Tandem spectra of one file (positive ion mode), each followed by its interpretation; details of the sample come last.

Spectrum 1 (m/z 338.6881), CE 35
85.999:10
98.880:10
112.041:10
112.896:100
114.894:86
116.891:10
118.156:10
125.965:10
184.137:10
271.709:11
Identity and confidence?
Reads as inorganic or metal-containing ion. Retention 22.2 min.

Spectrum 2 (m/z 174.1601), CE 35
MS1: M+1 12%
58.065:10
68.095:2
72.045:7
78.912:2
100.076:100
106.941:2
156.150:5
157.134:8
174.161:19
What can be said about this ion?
[M+H]+ of C8H19N3O; best candidate, uncertain: N-[3-(3-aminopropylamino)propyl]acetamide, CC(=O)NCCCNCCCN. Likely class: Carboxylic acids and derivatives. Retention 22.2 min.
Ranked candidates for C8H19N3O [M+H]+: 52% N-[3-(3-aminopropylamino)propyl]acetamide, CC(=O)NCCCNCCCN | 48% other
Peak formulas, by exact mass: 58.065 C3H8N+ | 72.045 C3H6NO+ | 100.076 C5H10NO+ (C3H10N2 lost) | 156.150 C8H18N3+ (H2O lost) | 157.134 C8H17N2O+ (NH3 lost) | 174.161 C8H20N3O+ precursor

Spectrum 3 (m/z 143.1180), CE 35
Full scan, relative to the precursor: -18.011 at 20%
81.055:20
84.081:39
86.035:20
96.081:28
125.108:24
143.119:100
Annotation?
Likely formula C7H14N2O ([M+H]+, ion C7H15N2O+). Retention 22.2 min.
Ranked candidates for C7H14N2O [M+H]+: 10% 2,7-diazaspiro[4.4]nonan-1-ol, OC1NCCC12CCNC2 | 3% 3,8-diazabicyclo[3.2.1]octan-2-ylmethanol, OCC1NCC2CCC1N2 | 3% OCC1NCC2CNCC21 | 84% other
Peak formulas, by exact mass: 84.081 C5H10N+ (C2H5NO lost) | 96.081 C6H10N+ (CH5NO lost) | 125.108 C7H13N2+ (H2O lost) | 143.119 C7H15N2O+ precursor

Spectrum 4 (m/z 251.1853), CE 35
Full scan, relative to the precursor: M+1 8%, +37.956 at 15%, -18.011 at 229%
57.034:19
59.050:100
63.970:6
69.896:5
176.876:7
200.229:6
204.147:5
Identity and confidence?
[M+H]+ of C12H26O5; best candidate, uncertain: Tetrapropylene glycol, CC(O)COC(C)COC(C)COC(C)CO. Likely class: Organooxygen compounds. Retention 22.2 min.
Ranked candidates for C12H26O5 [M+H]+: 52% Tetrapropylene glycol, CC(O)COC(C)COC(C)COC(C)CO | 6% CC(O)COC(C)COCC(C)OCC(C)O | 5% 1-[2-[2-(2-hydroxypropoxy)propoxy]propoxy]propan-2-ol, CC(O)COCC(C)OCC(C)OCC(C)O | 5% CC(O)COCC(C)OC(C)COCC(C)O | 5% 3-[3-[3-(3-hydroxypropoxy)propoxy]propoxy]propan-1-ol, OCCCOCCCOCCCOCCCO | 27% other
Peak formulas, by exact mass: 57.034 C3H5O+ | 59.050 C3H7O+

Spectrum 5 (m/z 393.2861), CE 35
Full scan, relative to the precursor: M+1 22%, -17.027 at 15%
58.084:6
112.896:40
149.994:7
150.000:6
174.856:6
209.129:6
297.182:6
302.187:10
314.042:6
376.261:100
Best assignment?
Best ion formula, uncertain: C21H37N4O3+. This scan alone may not settle the call. Retention 22.2 min.
Peak formulas, by exact mass: 209.129 C11H17N2O2+ | 376.261 C21H34N3O3+ (NH3 lost)

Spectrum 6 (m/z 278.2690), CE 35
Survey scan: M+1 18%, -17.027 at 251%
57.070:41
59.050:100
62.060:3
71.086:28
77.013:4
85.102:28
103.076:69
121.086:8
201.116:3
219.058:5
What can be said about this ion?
[M+NH4]+ of C15H32O3; a weak lead is 1-[2-(2-methoxyethoxy)ethoxy]decane, CCCCCCCCCCOCCOCCOC or something close to it. Likely class: Organooxygen compounds. Retention 22.2 min.
Ranked candidates for C15H32O3 [M+NH4]+: 52% 1-[2-(2-methoxyethoxy)ethoxy]decane, CCCCCCCCCCOCCOCCOC | 4% 2-(1-decoxypropan-2-yloxy)ethanol, CCCCCCCCCCOCC(C)OCCO | 44% other
Peak formulas, by exact mass: 57.070 C4H9+ | 59.050 C3H7O+ | 71.086 C5H11+ | 85.102 C6H13+ | 103.076 C5H11O2+ | 121.086 C5H13O3+

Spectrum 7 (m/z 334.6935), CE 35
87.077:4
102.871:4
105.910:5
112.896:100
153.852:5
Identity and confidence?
Reads as inorganic or metal-containing ion. Retention 22.2 min.

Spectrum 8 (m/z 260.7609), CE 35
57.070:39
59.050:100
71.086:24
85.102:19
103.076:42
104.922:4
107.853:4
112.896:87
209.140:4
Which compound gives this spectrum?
Formula: undetermined. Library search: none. The spectrum may be mixed. Retention 22.2 min.

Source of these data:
Sample origin: Vibrio cholerae
Mass spectrometer: Thermo Fusion Orbitrap
Strain: N16961 background
Method: hilic pos
Material: bacterial cells
Run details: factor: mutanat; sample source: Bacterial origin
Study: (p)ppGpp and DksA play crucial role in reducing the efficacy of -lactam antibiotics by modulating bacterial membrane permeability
